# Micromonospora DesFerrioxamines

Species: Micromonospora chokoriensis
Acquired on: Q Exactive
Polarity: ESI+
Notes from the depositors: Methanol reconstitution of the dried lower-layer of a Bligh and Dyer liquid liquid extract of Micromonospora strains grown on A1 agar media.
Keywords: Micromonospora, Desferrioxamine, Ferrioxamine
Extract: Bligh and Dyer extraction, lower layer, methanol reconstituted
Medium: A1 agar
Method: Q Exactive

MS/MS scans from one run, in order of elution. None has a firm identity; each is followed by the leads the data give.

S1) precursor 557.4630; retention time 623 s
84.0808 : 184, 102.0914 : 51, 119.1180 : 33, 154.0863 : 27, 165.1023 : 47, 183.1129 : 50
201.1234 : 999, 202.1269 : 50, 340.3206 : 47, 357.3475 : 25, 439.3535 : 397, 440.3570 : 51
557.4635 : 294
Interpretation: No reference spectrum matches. Ranked ion formulas (unconfirmed): C30H61N4O5+ 0.29. By mass alone: 102.0914 C5H12NO+, 84.0808 C5H10N+.

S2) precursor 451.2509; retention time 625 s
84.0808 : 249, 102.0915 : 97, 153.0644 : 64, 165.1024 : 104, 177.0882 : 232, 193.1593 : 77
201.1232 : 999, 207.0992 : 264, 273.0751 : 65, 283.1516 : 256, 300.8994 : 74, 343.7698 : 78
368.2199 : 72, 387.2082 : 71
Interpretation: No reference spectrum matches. No formula scored well. By mass alone: 165.1024 C9H13N2O+, 102.0915 C5H12NO+, 84.0808 C5H10N+.

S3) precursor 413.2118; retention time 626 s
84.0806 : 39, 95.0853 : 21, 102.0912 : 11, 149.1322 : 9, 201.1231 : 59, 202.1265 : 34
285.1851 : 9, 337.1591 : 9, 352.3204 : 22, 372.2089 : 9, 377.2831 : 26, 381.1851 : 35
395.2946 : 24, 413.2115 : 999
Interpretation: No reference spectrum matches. No formula scored well. Precursor loses CH4O to 381.1851. By mass alone: 149.1322 C11H17+, 102.0912 C5H12NO+, 95.0853 C7H11+, 84.0806 C5H10N+.

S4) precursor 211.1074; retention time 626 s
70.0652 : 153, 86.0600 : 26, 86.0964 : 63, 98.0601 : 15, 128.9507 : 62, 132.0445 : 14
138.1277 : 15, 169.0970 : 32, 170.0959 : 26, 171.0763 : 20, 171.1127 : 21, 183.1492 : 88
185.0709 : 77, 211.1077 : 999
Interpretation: Assigned ions: 169.0970 C8H13N2O2+, 86.0964 C5H12N+, 70.0652 C4H8N+. Tentative composition C10H15N2O3+. Class: Carboxylic acids and derivatives. (p = 0.74)

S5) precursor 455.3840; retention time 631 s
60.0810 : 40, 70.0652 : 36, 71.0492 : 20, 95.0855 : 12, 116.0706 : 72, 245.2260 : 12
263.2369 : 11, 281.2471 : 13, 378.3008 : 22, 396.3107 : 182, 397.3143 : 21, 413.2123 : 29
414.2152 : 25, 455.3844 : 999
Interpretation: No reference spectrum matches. Ranked ion formulas (unconfirmed): C26H51N2O4+ 0.56. If right, neutral C26H50N2O4, [M+H]+. Precursor loses C3H9N to 396.3107. By mass alone: 116.0706 C5H10NO2+, 95.0855 C7H11+, 71.0492 C4H7O+, 70.0652 C4H8N+, 60.0810 C3H10N+.

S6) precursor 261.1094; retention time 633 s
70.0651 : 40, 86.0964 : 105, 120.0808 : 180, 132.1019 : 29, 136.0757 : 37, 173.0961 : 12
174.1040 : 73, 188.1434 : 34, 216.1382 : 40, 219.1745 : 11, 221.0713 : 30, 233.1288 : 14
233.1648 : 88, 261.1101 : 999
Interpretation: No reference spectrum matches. No formula scored well. By mass alone: 136.0757 C8H10NO+, 132.1019 C6H14NO2+, 120.0808 C8H10N+, 86.0964 C5H12N+, 70.0651 C4H8N+.

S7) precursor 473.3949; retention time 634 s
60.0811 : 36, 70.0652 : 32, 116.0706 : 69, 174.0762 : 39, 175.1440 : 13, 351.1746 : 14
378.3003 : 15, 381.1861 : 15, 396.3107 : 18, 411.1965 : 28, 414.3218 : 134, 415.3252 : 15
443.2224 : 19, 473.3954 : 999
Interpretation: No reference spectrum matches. Ranked ion formulas (unconfirmed): C26H53N2O5+ 0.30. Precursor loses C3H9N to 414.3218. By mass alone: 174.0762 C7H12NO4+, 116.0706 C5H10NO2+, 70.0652 C4H8N+, 60.0811 C3H10N+.

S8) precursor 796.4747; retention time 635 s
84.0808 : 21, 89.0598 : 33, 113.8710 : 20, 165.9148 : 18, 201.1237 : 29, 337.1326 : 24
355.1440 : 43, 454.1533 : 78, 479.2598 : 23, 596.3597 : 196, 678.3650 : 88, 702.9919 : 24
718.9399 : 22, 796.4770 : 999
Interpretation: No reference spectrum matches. No formula scored well. By mass alone: 89.0598 C4H9O2+, 84.0808 C5H10N+.

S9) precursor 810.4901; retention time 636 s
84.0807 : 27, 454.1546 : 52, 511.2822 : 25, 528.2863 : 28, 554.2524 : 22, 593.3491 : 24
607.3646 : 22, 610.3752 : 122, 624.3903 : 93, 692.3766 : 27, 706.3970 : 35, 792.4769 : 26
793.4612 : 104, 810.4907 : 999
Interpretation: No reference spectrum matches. No formula scored well. By mass alone: 84.0807 C5H10N+.

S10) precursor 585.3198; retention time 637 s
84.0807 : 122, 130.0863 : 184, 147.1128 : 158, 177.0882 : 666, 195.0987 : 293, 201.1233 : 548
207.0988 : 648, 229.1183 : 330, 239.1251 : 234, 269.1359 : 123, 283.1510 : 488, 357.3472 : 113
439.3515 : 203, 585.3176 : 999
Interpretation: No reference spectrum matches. Ranked ion formulas (unconfirmed): C24H46N6NaO9+ 0.09. By mass alone: 147.1128 C6H15N2O2+, 130.0863 C6H12NO2+, 84.0807 C5H10N+.

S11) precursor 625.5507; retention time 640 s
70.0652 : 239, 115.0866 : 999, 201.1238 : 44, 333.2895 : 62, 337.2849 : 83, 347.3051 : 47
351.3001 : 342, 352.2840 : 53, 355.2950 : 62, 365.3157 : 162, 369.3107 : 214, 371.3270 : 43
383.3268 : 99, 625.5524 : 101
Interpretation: Peaks explained: 351.3001 C21H39N2O2+, 115.0866 C5H11N2O+. [M+H]+ of C37H72N2O5; a weak lead is CCCCCCCCCCCCCCCC(=O)OC(CCCCCCCCCCCCC)CC(=O)NC(CCCN)C(=O)O or something close to it. Class: Carboxylic acids and derivatives. (p = 0.52).
Possible structures for C37H72N2O5 [M+H]+ (probability): 0.42 CCCCCCCCCCCCCCCC(=O)OC(CCCCCCCCCCCCC)CC(=O)NC(CCCN)C(=O)O | 0.04 CCCCCCCCCCCCCCCC(=O)OC(CCCCCCCC)CCCCCCC(=O)NC(CCCN)C(=O)O | 0.54 other

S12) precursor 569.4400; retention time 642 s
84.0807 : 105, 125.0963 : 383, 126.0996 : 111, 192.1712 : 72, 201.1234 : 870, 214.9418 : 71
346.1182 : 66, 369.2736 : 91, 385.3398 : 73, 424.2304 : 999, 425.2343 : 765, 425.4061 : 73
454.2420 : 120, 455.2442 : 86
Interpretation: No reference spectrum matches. No formula scored well. By mass alone: 125.0963 C8H13O+, 84.0807 C5H10N+.

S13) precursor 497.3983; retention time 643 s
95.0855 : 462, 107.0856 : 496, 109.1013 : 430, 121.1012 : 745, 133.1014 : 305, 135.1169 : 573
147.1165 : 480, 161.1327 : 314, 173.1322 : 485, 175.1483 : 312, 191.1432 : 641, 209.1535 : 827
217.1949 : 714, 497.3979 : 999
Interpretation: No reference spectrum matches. No formula scored well. By mass alone: 173.1322 C13H17+, 161.1327 C12H17+, 147.1165 C11H15+, 135.1169 C10H15+, 121.1012 C9H13+, 109.1013 C8H13+, 107.0856 C8H11+, 95.0855 C7H11+.

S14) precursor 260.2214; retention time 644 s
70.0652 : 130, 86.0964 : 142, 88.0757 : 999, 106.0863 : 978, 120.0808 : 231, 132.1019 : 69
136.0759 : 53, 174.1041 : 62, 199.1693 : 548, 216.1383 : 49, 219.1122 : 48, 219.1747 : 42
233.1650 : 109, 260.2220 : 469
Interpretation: Fragment formulas: 199.1693 C12H23O2+, 106.0863 C4H12NO2+, 88.0757 C4H10NO+. Likely N,N-bis(2-hydroxyethyl)decanamide, CCCCCCCCCC(=O)N(CCO)CCO (C14H29NO3, [M+H]+). Class: Fatty Acyls. (p = 0.75).
Possible structures for C14H29NO3 [M+H]+ (probability): 0.75 N,N-bis(2-hydroxyethyl)decanamide, CCCCCCCCCC(=O)N(CCO)CCO | 0.25 other

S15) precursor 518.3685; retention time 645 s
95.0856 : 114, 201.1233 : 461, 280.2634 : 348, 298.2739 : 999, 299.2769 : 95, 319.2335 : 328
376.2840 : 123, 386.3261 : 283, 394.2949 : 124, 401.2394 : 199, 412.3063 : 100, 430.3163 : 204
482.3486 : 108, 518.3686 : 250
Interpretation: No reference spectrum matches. No formula scored well. Precursor loses 2 H2O to 482.3486, C5H8O4 to 386.3261. By mass alone: 95.0856 C7H11+.

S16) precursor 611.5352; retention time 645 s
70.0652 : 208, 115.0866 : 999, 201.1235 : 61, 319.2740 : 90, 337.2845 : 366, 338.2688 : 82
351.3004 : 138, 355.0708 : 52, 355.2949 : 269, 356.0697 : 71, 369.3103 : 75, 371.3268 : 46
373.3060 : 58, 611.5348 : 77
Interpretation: Main product ions: 355.2949 C20H39N2O3+, 337.2845 C20H37N2O2+, 115.0866 C5H11N2O+. Ion C36H71N2O5+, likely [M+H]+ of C36H70N2O5; structure open. Class: Carboxylic acids and derivatives. (p = 0.99).
Possible structures for C36H70N2O5 [M+H]+ (probability): 0.09 CCCCCCCCCCCCCCCC(=O)OC(CCCCCCC)CCCCCCC(=O)NC(CCCN)C(=O)O | 0.04 CCCCCCCCCCCCCC(CC(=O)NC(CCCN)C(=O)O)OC(=O)CCCCCCCCCCCC(C)C (in silico) | 0.87 other

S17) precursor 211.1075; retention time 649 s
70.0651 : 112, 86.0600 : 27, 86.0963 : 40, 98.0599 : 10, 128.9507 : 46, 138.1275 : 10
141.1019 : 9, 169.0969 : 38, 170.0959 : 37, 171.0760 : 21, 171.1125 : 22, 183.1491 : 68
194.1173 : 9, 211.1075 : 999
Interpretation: Assigned ions: 169.0969 C8H13N2O2+, 86.0963 C5H12N+, 86.0600 C4H8NO+, 70.0651 C4H8N+. [M+H]+ of C10H14N2O3; a weak lead is Cyclic-Pro-hyp, O=C1C2CC(O)CN2C(=O)C2CCCN12 or something close to it. Class: Carboxylic acids and derivatives. (p = 0.62).
Possible structures for C10H14N2O3 [M+H]+ (probability): 0.62 Cyclic-Pro-hyp, O=C1C2CC(O)CN2C(=O)C2CCCN12 | 0.38 other

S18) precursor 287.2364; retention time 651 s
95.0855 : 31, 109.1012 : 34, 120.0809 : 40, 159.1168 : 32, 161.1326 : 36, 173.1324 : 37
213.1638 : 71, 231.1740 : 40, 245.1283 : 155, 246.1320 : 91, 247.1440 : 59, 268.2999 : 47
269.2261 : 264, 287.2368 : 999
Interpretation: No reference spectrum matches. No formula scored well. Precursor loses H2O to 269.2261, C4H8 to 231.1740. By mass alone: 173.1324 C13H17+, 161.1326 C12H17+, 159.1168 C12H15+, 109.1012 C8H13+, 95.0855 C7H11+.

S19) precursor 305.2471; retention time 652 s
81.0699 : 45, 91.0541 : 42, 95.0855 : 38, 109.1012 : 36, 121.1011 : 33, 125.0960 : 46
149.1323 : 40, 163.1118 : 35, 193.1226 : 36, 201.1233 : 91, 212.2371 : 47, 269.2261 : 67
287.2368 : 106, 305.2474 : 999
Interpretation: Fragments: 287.2368 C20H31O+, 269.2261 C20H29+, 125.0960 C8H13O+, 81.0699 C6H9+. Ion C20H33O2+, likely [M+H]+ of C20H32O2; structure open. (p = 0.82)

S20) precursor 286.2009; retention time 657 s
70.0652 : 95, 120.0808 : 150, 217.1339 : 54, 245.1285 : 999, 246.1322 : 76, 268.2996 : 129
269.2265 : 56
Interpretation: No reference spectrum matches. No formula scored well. By mass alone: 70.0652 C4H8N+.

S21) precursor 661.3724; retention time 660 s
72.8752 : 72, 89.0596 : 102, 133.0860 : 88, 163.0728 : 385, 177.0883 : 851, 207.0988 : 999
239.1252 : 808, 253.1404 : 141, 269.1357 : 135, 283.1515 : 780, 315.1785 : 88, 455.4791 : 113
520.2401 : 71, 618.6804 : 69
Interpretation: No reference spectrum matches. No formula scored well. By mass alone: 133.0860 C6H13O3+, 89.0596 C4H9O2+.

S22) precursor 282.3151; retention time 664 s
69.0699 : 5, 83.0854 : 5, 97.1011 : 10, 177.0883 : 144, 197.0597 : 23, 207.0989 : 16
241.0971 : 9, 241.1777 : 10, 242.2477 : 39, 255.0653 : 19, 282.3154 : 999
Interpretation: The ion is C19H40N+. Another ion of the same compound would help confirm this.

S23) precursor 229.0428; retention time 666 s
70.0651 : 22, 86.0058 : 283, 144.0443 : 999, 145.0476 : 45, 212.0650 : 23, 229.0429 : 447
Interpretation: Assigned ions: 144.0443 C9H6NO+, 86.0058 C3H4NS+. Likely Indothiazinone, O=C(c1nccs1)c1c[nH]c2ccccc12 (C12H8N2OS, [M+H]+). Class: Indoles and derivatives. (p = 0.80).
Possible structures for C12H8N2OS [M+H]+ (probability): 0.80 Indothiazinone, O=C(c1nccs1)c1c[nH]c2ccccc12 | 0.20 other

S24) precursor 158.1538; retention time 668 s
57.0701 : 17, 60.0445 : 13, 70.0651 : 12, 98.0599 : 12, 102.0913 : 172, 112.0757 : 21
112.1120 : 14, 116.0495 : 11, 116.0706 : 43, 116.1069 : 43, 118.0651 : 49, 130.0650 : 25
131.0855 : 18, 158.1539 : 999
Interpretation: Assigned ions: 116.1069 C6H14NO+, 112.1120 C7H14N+, 102.0913 C5H12NO+, 70.0651 C4H8N+, 60.0445 C2H6NO+, 57.0701 C4H9+. Ion C9H20NO+, likely [M+H]+ of C9H19NO; structure open. (p = 0.79)

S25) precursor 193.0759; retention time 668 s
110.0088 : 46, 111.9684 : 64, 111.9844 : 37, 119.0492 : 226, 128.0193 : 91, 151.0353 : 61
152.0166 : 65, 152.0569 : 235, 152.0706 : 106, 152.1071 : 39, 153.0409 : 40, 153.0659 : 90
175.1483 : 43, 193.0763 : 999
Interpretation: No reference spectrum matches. No formula scored well.

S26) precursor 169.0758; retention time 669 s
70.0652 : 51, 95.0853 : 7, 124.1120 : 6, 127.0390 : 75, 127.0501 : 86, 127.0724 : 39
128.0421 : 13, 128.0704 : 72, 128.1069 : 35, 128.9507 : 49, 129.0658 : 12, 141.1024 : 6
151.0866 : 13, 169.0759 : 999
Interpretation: Tentative composition C11H9N2+. The call may need more than this one scan.

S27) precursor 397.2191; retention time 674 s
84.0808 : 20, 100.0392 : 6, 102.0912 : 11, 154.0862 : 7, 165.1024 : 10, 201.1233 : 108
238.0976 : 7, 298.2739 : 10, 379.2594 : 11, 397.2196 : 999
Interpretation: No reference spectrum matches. Ranked ion formulas (unconfirmed): C17H29N6O5+ 0.46. By mass alone: 165.1024 C9H13N2O+, 154.0862 C8H12NO2+, 102.0912 C5H12NO+, 100.0392 C4H6NO2+, 84.0808 C5H10N+.

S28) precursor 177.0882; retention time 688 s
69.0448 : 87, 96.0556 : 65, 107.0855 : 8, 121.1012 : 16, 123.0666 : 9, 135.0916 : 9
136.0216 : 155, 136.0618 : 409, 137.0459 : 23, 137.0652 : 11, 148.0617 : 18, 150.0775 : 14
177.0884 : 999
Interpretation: Fragments: 136.0618 C5H6N5+, 69.0448 C3H5N2+. Tentative composition C7H9N6+. (p = 0.59)

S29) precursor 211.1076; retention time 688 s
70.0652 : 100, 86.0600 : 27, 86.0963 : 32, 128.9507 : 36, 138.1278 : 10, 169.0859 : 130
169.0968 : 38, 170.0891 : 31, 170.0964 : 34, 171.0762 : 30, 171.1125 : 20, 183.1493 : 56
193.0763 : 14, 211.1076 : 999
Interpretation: Tentative composition C10H15N2O3+. The call may need more than this one scan. (p = 0.84).
Possible structures for C10H14N2O3 [M+H]+ (probability): 0.25 Cyclic-Pro-hyp, O=C1C2CC(O)CN2C(=O)C2CCCN12 | 0.75 other
